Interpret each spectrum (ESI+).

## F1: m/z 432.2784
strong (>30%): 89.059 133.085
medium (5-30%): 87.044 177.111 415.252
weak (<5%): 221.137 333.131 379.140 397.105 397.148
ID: Likely Nonaethylene glycol, OCCOCCOCCOCCOCCOCCOCCOCCOCCO (C18H38O10, [M+NH4]+). Class: Organooxygen compounds. Observed at 3.8 min.
Peak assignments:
  87.044 C4H7O2+
  89.059 C4H9O2+
  133.085 C6H13O3+
  177.111 C8H17O4+
  415.252 C18H39O10+ loss of NH3
Ranked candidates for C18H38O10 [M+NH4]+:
  Nonaethylene glycol, OCCOCCOCCOCCOCCOCCOCCOCCOCCO: 86%
  other: 14%

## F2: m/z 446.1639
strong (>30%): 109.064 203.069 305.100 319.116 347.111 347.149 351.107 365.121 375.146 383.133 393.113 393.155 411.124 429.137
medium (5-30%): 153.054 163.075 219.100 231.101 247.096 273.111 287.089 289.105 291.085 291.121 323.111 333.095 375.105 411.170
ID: Ion C19H28NO11+, likely [M+NH4]+ of C19H24O11; structure open. This scan alone may not settle the call. Observed at 3.8 min.
Peak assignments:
  109.064 C7H9O+
  153.054 C8H9O3+
  163.075 C10H11O2+
  203.069 C12H11O3+
  219.100 C13H15O3+
  231.101 C14H15O3+
  247.096 C14H15O4+
  273.111 C16H17O4+
  287.089 C16H15O5+
  289.105 C16H17O5+
  291.121 C16H19O5+
  305.100 C16H17O6+
  319.116 C17H19O6+
  323.111 C16H19O7+
  333.095 C17H17O7+
  347.111 C18H19O7+ loss of CH9NO4
  351.107 C17H19O8+ loss of C2H9NO3
  365.121 C18H21O8+ loss of CH7NO3
  375.105 C19H19O8+ loss of H9NO3
  383.133 C18H23O9+ loss of CH5NO2
  429.137 C19H25O11+ loss of NH3

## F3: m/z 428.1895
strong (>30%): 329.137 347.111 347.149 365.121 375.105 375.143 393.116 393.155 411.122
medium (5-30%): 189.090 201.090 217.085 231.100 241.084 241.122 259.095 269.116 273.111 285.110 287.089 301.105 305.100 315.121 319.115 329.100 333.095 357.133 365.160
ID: Ion C20H30NO9+, likely [M+NH4]+ of C20H26O9; structure open. Observed at 3.9 min.
Peak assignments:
  189.090 C12H13O2+
  201.090 C13H13O2+
  217.085 C13H13O3+
  231.100 C14H15O3+
  269.116 C17H17O3+
  285.110 C17H17O4+
  301.105 C17H17O5+
  315.121 C18H19O5+
  319.115 C17H19O6+
  329.100 C18H17O6+ loss of C2H13NO3
  329.137 C19H21O5+ loss of CH9NO4
  333.095 C17H17O7+ loss of C3H13NO2
  347.111 C18H19O7+ loss of C2H11NO2
  347.149 C19H23O6+ loss of CH7NO3
  357.133 C20H21O6+ loss of H9NO3
  365.121 C18H21O8+ loss of C2H9NO
  375.143 C20H23O7+ loss of 2 H2O + NH3

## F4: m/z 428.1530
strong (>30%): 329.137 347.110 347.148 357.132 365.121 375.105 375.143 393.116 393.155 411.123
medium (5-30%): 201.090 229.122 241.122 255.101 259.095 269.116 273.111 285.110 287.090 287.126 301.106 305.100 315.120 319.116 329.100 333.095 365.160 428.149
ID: Ion C19H26NO10+, likely [M+NH4]+ of C19H22O10; structure open. Observed at 3.9 min.
Peak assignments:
  201.090 C13H13O2+
  229.122 C15H17O2+
  241.122 C16H17O2+
  255.101 C16H15O3+
  259.095 C15H15O4+
  269.116 C17H17O3+
  273.111 C16H17O4+
  285.110 C17H17O4+
  287.090 C16H15O5+
  287.126 C17H19O4+
  301.106 C17H17O5+
  305.100 C16H17O6+
  315.120 C18H19O5+
  319.116 C17H19O6+
  329.100 C18H17O6+ loss of CH9NO4
  333.095 C17H17O7+ loss of C2H9NO3
  347.110 C18H19O7+ loss of CH7NO3
  365.121 C18H21O8+ loss of CH5NO2
  375.105 C19H19O8+ loss of 2 H2O + NH3
  393.116 C19H21O9+ loss of H2O + NH3
  428.149 precursor

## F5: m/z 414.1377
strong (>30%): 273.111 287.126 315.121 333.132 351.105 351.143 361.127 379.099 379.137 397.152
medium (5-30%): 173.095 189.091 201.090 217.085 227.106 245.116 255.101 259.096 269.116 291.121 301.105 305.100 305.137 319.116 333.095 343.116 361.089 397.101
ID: Ion C18H24NO10+, likely [M+NH4]+ of C18H20O10; structure open. Observed at 4.0 min.
Peak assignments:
  173.095 C12H13O+
  189.091 C12H13O2+
  201.090 C13H13O2+
  217.085 C13H13O3+
  227.106 C15H15O2+
  245.116 C15H17O3+
  255.101 C16H15O3+
  259.096 C15H15O4+
  269.116 C17H17O3+
  273.111 C16H17O4+
  287.126 C17H19O4+
  291.121 C16H19O5+
  301.105 C17H17O5+
  305.100 C16H17O6+
  305.137 C17H21O5+
  319.116 C17H19O6+ loss of CH5NO4
  333.095 C17H17O7+ loss of CH7NO3
  351.105 C17H19O8+ loss of CH5NO2
  361.089 C18H17O8+ loss of 2 H2O + NH3
  379.099 C18H19O9+ loss of H2O + NH3

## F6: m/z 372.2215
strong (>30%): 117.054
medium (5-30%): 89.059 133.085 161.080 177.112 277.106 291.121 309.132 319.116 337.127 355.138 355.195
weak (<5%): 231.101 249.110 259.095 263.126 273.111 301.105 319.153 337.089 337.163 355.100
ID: Tentatively COC(=O)COCCOCCOCCOCCOCCOCCO or a related isomer (C15H30O9, [M+NH4]+). Class: Carboxylic acids and derivatives. Observed at 4.1 min.
Peak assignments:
  89.059 C4H9O2+
  117.054 C5H9O3+
  133.085 C6H13O3+
  161.080 C7H13O4+
  177.112 C8H17O4+
  355.195 C15H31O9+ loss of NH3
Ranked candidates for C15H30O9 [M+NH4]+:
  COC(=O)COCCOCCOCCOCCOCCOCCO: 17%
  O=C(O)CCOCCOCCOCCOCCOCCOCCO: 4%
  other: 79%

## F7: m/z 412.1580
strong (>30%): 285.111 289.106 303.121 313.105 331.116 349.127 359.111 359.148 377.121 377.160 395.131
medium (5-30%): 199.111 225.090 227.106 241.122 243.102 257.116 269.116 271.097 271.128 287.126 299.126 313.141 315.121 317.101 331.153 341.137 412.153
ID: Ion C19H26NO9+, likely [M+NH4]+ of C19H22O9; structure open. Observed at 4.2 min.
Peak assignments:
  199.111 C14H15O+
  225.090 C15H13O2+
  227.106 C15H15O2+
  241.122 C16H17O2+
  243.102 C15H15O3+
  257.116 C16H17O3+
  269.116 C17H17O3+
  285.111 C17H17O4+
  287.126 C17H19O4+
  289.106 C16H17O5+
  299.126 C18H19O4+
  303.121 C17H19O5+
  313.105 C18H17O5+ loss of CH9NO4
  315.121 C18H19O5+ loss of CH7NO4
  317.101 C17H17O6+ loss of C2H9NO3
  331.116 C18H19O6+ loss of CH7NO3
  349.127 C18H21O7+ loss of CH5NO2
  359.111 C19H19O7+ loss of 2 H2O + NH3
  377.121 C19H21O8+ loss of H2O + NH3
  395.131 C19H23O9+ loss of NH3

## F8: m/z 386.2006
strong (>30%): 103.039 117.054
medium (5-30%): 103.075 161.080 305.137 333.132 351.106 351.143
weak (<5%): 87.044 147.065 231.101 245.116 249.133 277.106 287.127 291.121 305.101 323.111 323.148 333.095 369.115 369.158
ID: Tentatively COC(=O)COCCOCCOCCOCCOCCOCC(=O)O or a related isomer (C15H28O10, [M+NH4]+). Observed at 4.2 min.
Peak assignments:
  103.039 C4H7O3+
  103.075 C5H11O2+
  117.054 C5H9O3+
  147.065 C6H11O4+
  161.080 C7H13O4+
Ranked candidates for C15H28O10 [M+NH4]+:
  COC(=O)COCCOCCOCCOCCOCCOCC(=O)O: 25%
  other: 75%

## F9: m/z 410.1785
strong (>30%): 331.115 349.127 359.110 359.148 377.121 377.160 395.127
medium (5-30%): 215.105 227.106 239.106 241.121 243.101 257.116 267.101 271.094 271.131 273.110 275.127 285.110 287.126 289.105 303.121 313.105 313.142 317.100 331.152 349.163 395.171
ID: Reads as metal adduct ion. Observed at 4.3 min.

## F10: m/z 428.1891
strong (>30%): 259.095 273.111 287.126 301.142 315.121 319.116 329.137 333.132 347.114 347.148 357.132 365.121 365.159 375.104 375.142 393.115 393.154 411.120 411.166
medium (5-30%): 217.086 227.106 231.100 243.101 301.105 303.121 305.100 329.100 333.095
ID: Ion C20H30NO9+, likely [M+NH4]+ of C20H26O9; structure open. Observed at 4.3 min.
Peak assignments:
  217.086 C13H13O3+
  227.106 C15H15O2+
  231.100 C14H15O3+
  287.126 C17H19O4+
  301.105 C17H17O5+
  301.142 C18H21O4+
  303.121 C17H19O5+
  315.121 C18H19O5+
  319.116 C17H19O6+
  329.100 C18H17O6+ loss of C2H13NO3
  329.137 C19H21O5+ loss of CH9NO4
  333.095 C17H17O7+ loss of C3H13NO2
  333.132 C18H21O6+ loss of C2H9NO3
  347.148 C19H23O6+ loss of CH7NO3
  357.132 C20H21O6+ loss of H9NO3
  365.121 C18H21O8+ loss of C2H9NO
  365.159 C19H25O7+ loss of CH5NO2
  375.142 C20H23O7+ loss of 2 H2O + NH3
  393.154 C20H25O8+ loss of H2O + NH3

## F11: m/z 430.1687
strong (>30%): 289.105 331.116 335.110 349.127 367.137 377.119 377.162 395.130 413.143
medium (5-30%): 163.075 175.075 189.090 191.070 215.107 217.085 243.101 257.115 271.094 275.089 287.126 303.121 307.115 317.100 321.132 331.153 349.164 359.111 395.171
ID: Ion C19H28NO10+, likely [M+NH4]+ of C19H24O10; structure open. Observed at 4.3 min.
Peak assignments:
  163.075 C10H11O2+
  175.075 C11H11O2+
  189.090 C12H13O2+
  191.070 C11H11O3+
  215.107 C14H15O2+
  217.085 C13H13O3+
  257.115 C16H17O3+
  271.094 C16H15O4+
  287.126 C17H19O4+
  289.105 C16H17O5+
  303.121 C17H19O5+
  307.115 C16H19O6+
  317.100 C17H17O6+
  321.132 C17H21O6+
  331.116 C18H19O6+ loss of CH9NO4
  335.110 C17H19O7+ loss of C2H9NO3
  349.127 C18H21O7+ loss of CH7NO3
  359.111 C19H19O7+ loss of H9NO3
  367.137 C18H23O8+ loss of CH5NO2
  413.143 C19H25O10+ loss of NH3

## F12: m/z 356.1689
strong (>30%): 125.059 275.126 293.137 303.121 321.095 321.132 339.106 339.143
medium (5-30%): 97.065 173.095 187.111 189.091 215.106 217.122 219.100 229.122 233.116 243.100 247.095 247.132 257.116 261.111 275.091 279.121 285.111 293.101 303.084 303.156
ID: Probably not a sample metabolite as such: calcium adduct ion, CaC13H32O8+. Observed at 4.3 min.

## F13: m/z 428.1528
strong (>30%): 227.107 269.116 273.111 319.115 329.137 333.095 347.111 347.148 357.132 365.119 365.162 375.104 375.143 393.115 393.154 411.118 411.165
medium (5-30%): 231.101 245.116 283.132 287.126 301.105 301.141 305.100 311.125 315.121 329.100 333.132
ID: Ion C19H26NO10+, likely [M+NH4]+ of C19H22O10; structure open. Observed at 4.4 min.
Peak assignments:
  227.107 C15H15O2+
  231.101 C14H15O3+
  245.116 C15H17O3+
  269.116 C17H17O3+
  273.111 C16H17O4+
  283.132 C18H19O3+
  287.126 C17H19O4+
  301.105 C17H17O5+
  301.141 C18H21O4+
  305.100 C16H17O6+
  315.121 C18H19O5+
  319.115 C17H19O6+
  329.100 C18H17O6+ loss of CH9NO4
  333.095 C17H17O7+ loss of C2H9NO3
  333.132 C18H21O6+ loss of CH5NO4
  347.111 C18H19O7+ loss of CH7NO3
  375.104 C19H19O8+ loss of 2 H2O + NH3
  393.115 C19H21O9+ loss of H2O + NH3

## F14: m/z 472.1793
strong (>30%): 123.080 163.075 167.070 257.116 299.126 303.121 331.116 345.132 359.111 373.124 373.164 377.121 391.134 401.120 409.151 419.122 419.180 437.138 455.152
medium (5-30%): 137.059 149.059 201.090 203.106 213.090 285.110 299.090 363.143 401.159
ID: Ion formula probably C21H30NO11+. Observed at 4.4 min.
Peak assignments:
  123.080 C8H11O+
  137.059 C8H9O2+
  149.059 C9H9O2+
  163.075 C10H11O2+
  167.070 C9H11O3+
  201.090 C13H13O2+
  203.106 C13H15O2+
  213.090 C14H13O2+
  257.116 C16H17O3+
  299.126 C18H19O4+
  303.121 C17H19O5+
  331.116 C18H19O6+
  345.132 C19H21O6+
  359.111 C19H19O7+
  363.143 C19H23O7+
  377.121 C19H21O8+ loss of C2H9NO3
  401.120 C21H21O8+ loss of H9NO3
  455.152 C21H27O11+ loss of NH3

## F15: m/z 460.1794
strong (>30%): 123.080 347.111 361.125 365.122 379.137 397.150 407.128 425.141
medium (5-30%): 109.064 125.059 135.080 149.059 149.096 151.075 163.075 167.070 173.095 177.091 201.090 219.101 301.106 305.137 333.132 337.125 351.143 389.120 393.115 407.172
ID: Ion formula probably C20H30NO11+. Observed at 4.5 min.
Peak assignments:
  109.064 C7H9O+
  123.080 C8H11O+
  125.059 C7H9O2+
  135.080 C9H11O+
  149.059 C9H9O2+
  149.096 C10H13O+
  151.075 C9H11O2+
  163.075 C10H11O2+
  167.070 C9H11O3+
  173.095 C12H13O+
  177.091 C11H13O2+
  201.090 C13H13O2+
  219.101 C13H15O3+
  301.106 C17H17O5+
  305.137 C17H21O5+
  333.132 C18H21O6+
  347.111 C18H19O7+
  351.143 C18H23O7+
  361.125 C19H21O7+ loss of CH9NO4
  365.122 C18H21O8+ loss of C2H9NO3
  379.137 C19H23O8+ loss of CH7NO3
  389.120 C20H21O8+ loss of H9NO3
  393.115 C19H21O9+ loss of CH9NO2
  425.141 C20H25O10+ loss of H2O + NH3
Ranked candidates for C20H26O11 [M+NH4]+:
  Pasakbumin D, CC1=CC(=O)C(O)C2(C)C1CC1OC(=O)C(O)C3(O)C(O)(CO)C(O)C4(O)OCC13C42: 20%
  other: 80%

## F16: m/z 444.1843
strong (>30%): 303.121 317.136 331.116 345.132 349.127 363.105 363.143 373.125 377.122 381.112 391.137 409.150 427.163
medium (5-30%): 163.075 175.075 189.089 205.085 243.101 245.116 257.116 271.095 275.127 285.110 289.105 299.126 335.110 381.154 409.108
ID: Ion C20H30NO10+, likely [M+NH4]+ of C20H26O10; structure open. Observed at 4.5 min.
Peak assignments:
  163.075 C10H11O2+
  175.075 C11H11O2+
  189.089 C12H13O2+
  205.085 C12H13O3+
  243.101 C15H15O3+
  245.116 C15H17O3+
  275.127 C16H19O4+
  285.110 C17H17O4+
  299.126 C18H19O4+
  303.121 C17H19O5+
  317.136 C18H21O5+
  331.116 C18H19O6+
  335.110 C17H19O7+
  345.132 C19H21O6+ loss of CH9NO4
  349.127 C18H21O7+ loss of C2H9NO3
  363.105 C18H19O8+ loss of C2H11NO2
  363.143 C19H23O7+ loss of CH7NO3
  377.122 C19H21O8+ loss of CH9NO2
  381.154 C19H25O8+ loss of CH5NO2
  391.137 C20H23O8+ loss of 2 H2O + NH3

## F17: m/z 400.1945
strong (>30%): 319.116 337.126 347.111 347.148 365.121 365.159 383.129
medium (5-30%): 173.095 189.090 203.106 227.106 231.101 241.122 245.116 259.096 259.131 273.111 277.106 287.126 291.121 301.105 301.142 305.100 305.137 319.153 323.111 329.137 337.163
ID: Ion C19H30NO8+, likely [M+NH4]+ of C19H26O8; structure open. Observed at 4.5 min.
Peak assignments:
  173.095 C12H13O+
  189.090 C12H13O2+
  203.106 C13H15O2+
  241.122 C16H17O2+
  259.131 C16H19O3+
  273.111 C16H17O4+
  287.126 C17H19O4+
  291.121 C16H19O5+
  301.105 C17H17O5+ loss of C2H13NO3
  301.142 C18H21O4+ loss of CH9NO4
  305.100 C16H17O6+ loss of C3H13NO2
  305.137 C17H21O5+ loss of C2H9NO3
  319.116 C17H19O6+ loss of C2H11NO2
  319.153 C18H23O5+ loss of CH7NO3
  323.111 C16H19O7+ loss of C3H11NO
  329.137 C19H21O5+ loss of H9NO3
  337.126 C17H21O7+ loss of C2H9NO
  337.163 C18H25O6+ loss of CH5NO2
  347.148 C19H23O6+ loss of 2 H2O + NH3
  365.159 C19H25O7+ loss of H2O + NH3

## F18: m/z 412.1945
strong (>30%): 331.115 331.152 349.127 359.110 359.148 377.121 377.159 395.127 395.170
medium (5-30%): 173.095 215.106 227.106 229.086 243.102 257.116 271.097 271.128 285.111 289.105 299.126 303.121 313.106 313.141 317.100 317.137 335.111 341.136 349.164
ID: Ion C20H30NO8+, likely [M+NH4]+ of C20H26O8; structure open. Observed at 4.5 min.
Peak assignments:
  173.095 C12H13O+
  215.106 C14H15O2+
  285.111 C17H17O4+
  299.126 C18H19O4+
  303.121 C17H19O5+
  313.106 C18H17O5+ loss of C2H13NO3
  313.141 C19H21O4+ loss of CH9NO4
  317.100 C17H17O6+ loss of C3H13NO2
  317.137 C18H21O5+ loss of C2H9NO3
  331.115 C18H19O6+ loss of C2H11NO2
  331.152 C19H23O5+ loss of CH7NO3
  335.111 C17H19O7+ loss of C3H11NO
  341.136 C20H21O5+ loss of H9NO3
  349.127 C18H21O7+ loss of C2H9NO
  349.164 C19H25O6+ loss of CH5NO2
  359.148 C20H23O6+ loss of 2 H2O + NH3
  377.159 C20H25O7+ loss of H2O + NH3
  395.170 C20H27O8+ loss of NH3

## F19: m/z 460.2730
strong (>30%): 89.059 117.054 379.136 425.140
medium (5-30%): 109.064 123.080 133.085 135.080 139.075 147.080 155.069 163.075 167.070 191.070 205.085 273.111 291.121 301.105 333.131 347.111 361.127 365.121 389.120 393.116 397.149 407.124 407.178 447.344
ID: Likely O=C(O)CCOCCOCCOCCOCCOCCOCCOCCOCCO (C19H38O11, [M+NH4]+). Observed at 4.6 min.
Peak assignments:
  89.059 C4H9O2+
  109.064 C7H9O+
  117.054 C5H9O3+
  123.080 C8H11O+
  133.085 C6H13O3+
  135.080 C9H11O+
  139.075 C8H11O2+
  147.080 C10H11O+
  155.069 C8H11O3+
  163.075 C10H11O2+
  167.070 C9H11O3+
  191.070 C11H11O3+
  205.085 C12H13O3+
Ranked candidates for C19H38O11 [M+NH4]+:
  O=C(O)CCOCCOCCOCCOCCOCCOCCOCCOCCO: 71%
  other: 29%

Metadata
Source given for the study: environmental samples
Acquired on: Q Exactive
Preparation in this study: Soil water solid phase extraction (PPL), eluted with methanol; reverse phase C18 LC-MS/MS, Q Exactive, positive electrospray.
Setting: Amazon rain-forest soil
Method: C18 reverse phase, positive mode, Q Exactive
Extract: solid phase extraction (PPL), methanol
Material: soil dissolved organic matter
Study: Soil DOM
Repository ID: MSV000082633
